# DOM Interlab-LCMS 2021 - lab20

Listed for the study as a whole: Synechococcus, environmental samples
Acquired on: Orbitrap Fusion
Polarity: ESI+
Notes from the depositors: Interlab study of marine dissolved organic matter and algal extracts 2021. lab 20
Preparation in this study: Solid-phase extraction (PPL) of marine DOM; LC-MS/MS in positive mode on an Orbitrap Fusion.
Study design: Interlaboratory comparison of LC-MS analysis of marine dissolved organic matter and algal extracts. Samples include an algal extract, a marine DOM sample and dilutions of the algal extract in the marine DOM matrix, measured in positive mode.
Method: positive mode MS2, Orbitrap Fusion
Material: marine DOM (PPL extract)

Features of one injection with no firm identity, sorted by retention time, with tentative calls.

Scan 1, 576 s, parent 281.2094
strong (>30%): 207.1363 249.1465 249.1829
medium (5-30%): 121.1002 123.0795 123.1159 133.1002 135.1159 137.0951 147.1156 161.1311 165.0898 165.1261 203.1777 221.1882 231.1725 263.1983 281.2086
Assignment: Mass differences fit H2O to 263.1983, CH4O to 249.1829, C2H4O2 to 221.1882. Peaks explained: 249.1829 C16H25O2+, 221.1882 C15H25O+, 207.1363 C13H19O2+. The ion is C17H29O3+. (p = 1.00)

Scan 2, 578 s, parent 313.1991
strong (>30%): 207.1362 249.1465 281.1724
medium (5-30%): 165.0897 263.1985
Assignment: Mass differences fit CH4O to 281.1724. Fragments: 281.1724 C16H25O4+, 249.1465 C15H21O3+. Likely formula C17H28O5 ([M+H]+, ion C17H29O5+). (p = 0.87)

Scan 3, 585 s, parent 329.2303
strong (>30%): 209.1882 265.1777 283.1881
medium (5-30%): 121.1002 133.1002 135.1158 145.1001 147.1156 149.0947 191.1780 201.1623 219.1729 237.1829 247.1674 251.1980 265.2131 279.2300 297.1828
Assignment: Mass differences fit C2H6O to 283.1881. Fragments: 283.1881 C16H27O4+, 265.1777 C16H25O3+, 209.1882 C14H25O+. Likely formula C18H32O5 ([M+H]+, ion C18H33O5+). (p = 0.83)

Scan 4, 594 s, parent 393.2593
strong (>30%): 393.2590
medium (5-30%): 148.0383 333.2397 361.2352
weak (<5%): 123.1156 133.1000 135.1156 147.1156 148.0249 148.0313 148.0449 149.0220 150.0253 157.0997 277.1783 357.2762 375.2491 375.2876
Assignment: Mass differences fit H2O to 375.2491. Ion formula probably C21H38NaO5+. This spectrum alone may not be enough to confirm it.

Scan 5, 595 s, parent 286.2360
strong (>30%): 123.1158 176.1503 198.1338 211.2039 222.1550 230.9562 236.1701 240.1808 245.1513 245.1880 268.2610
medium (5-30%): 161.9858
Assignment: Mass differences fit C2H5NO2 to 211.2039. The ion is C16H32NO3+. A better scan would help confirm this.

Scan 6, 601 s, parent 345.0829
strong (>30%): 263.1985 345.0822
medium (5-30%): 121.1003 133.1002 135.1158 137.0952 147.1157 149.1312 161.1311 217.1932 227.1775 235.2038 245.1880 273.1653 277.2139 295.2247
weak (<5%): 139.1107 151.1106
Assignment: Low-mass fragments fit 137.0952 C9H13O+, 135.1158 C10H15+, 133.1002 C10H13+, 121.1003 C9H13+.

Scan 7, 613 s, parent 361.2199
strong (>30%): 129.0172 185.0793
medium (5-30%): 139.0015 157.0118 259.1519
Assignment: Likely Tributyl citrate, CCCCOC(=O)CC(O)(CC(=O)OCCCC)C(=O)OCCCC (C18H32O7, [M+H]+). (p = 0.82).
Candidates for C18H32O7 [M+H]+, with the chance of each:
  Tributyl citrate, CCCCOC(=O)CC(O)(CC(=O)OCCCC)C(=O)OCCCC, p=0.82
  tris(2-methylpropyl) 2-hydroxypropane-1,2,3-tricarboxylate, CC(C)COC(=O)CC(O)(CC(=O)OCC(C)C)C(=O)OCC(C)C, p=0.05
  something else, p=0.13

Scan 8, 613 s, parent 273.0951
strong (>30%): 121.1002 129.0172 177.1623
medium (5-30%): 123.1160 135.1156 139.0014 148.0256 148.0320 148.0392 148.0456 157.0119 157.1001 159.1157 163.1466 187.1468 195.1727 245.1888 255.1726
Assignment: Ion formula probably C12H17O7+. (p = 0.85)
